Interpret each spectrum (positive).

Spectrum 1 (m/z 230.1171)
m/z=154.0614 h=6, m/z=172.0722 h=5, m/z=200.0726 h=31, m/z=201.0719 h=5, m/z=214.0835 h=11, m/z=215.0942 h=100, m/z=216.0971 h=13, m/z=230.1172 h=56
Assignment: Best ion formula, uncertain: C14H16NO2+. The call may need more than this one scan. (p = 0.77). RT 37 s.
Peak assignments: 215.0942 = C13H13NO2+•; 230.1172 = precursor

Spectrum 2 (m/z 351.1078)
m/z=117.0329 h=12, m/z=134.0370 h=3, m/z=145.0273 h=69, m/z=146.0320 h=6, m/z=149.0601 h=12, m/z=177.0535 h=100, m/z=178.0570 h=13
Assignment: The ion is C17H19O8+. Class: Cinnamic acids and derivatives. (p = 1.00). RT 234 s.
Candidates, with the chance of each: 3-O-Feruloylquinic acid, COc1cc(C=CC(=O)OC2CC(O)(C(=O)O)CC(O)C2O)ccc1O as [M+H-H2O]+ (0.30); 3-Feruloyl-1,5-quinolactone, COc1cc(C=CC(=O)OC2CC3(O)CC(OC3=O)C2O)ccc1O as [M+H]+ (0.10); 4-Feruloyl-1,5-quinolactone, COc1cc(C=CC(=O)OC2C(O)CC3(O)CC2OC3=O)ccc1O as [M+H]+ (0.08); 4-Feruloylquinic acid, COc1cc(C=CC(=O)OC2C(O)CC(O)(C(=O)O)CC2O)ccc1O as [M+H-H2O]+ (0.07); COc1cc(C=CC(=O)OC2CC(C(=O)O)=CC(O)C2O)ccc1O as [M+H]+ (0.04); none of these (0.41)
Peak assignments: 117.0329 = C8H5O+; 145.0273 = C9H5O2+; 149.0601 = C9H9O2+; 177.0535 = C10H9O3+ (loss of C7H10O5)

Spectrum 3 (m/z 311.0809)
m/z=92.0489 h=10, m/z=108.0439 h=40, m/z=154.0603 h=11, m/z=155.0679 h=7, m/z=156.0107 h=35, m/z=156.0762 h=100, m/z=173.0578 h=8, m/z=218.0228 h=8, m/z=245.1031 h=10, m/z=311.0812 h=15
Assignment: [M+H]+ of C12H14N4O4S, probably Sulfadimethoxine, COc1cc(NS(=O)(=O)c2ccc(N)cc2)nc(OC)n1. Class: Benzene and substituted derivatives. (p = 0.79). RT 262 s.
Candidates for C12H14N4O4S [M+H]+, with the chance of each: Sulfadimethoxine, COc1cc(NS(=O)(=O)c2ccc(N)cc2)nc(OC)n1 (0.79); sulphamoprine, COc1cc(OC)nc(NS(=O)(=O)c2ccc(N)cc2)n1 (0.09); Sulfadoxine, COc1ncnc(NS(=O)(=O)c2ccc(N)cc2)c1OC (0.05); none of these (0.07)
Peak assignments: 92.0489 = C6H6N+ (*c1ccc(N)cc1); 108.0439 = C6H6NO+; 154.0603 = C6H8N3O2+ (*Nc1cc(OC)nc(OC)n1); 156.0107 = C6H6NO2S+ (*S(=O)(=O)c1ccc(N)cc1); 156.0762 = C6H10N3O2+ (*Nc1cc(OC)nc(OC)n1); 218.0228 = C6H8N3O4S+ (*S(=O)(=O)Nc1cc(OC)nc(OC)n1); 245.1031 = C12H13N4O2+ (loss of H2O2S); 311.0812 = precursor

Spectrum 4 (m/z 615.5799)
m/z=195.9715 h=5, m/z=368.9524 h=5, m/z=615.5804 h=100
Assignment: Likely inorganic or metal-containing ion. This scan alone may not settle the call. (p = 0.78). RT 713 s.

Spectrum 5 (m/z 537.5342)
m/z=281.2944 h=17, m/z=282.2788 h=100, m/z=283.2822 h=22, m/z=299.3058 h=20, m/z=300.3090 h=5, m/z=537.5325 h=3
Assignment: Tentatively N-[2-(hexadecanoylamino)ethyl]hexadecanamide, CCCCCCCCCCCCCCCC(=O)NCCNC(=O)CCCCCCCCCCCCCCC or a related isomer (C34H68N2O2, [M+H]+). Class: Fatty Acyls. (p = 0.68). RT 719 s.
Candidates for C34H68N2O2 [M+H]+, with the chance of each: N-[2-(hexadecanoylamino)ethyl]hexadecanamide, CCCCCCCCCCCCCCCC(=O)NCCNC(=O)CCCCCCCCCCCCCCC (0.68); none of these (0.32)
Peak assignments: 281.2944 = C18H37N2+; 282.2788 = C18H36NO+; 299.3058 = C18H39N2O+; 537.5325 = precursor

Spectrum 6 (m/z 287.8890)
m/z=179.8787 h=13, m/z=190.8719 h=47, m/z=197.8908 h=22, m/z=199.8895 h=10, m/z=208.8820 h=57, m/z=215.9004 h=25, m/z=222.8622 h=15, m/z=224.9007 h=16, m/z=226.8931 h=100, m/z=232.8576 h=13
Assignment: Likely inorganic or metal-containing ion. (p = 0.80). RT 798 s.

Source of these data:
Source given for the study: food metagenome
Acquired on: maXis
Preparation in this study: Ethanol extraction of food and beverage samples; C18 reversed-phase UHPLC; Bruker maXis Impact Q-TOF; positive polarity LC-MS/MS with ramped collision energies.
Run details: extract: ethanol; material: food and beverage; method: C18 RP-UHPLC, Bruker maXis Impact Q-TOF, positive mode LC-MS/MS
Data set: Global Foodomics dataset 3500
Keywords: food
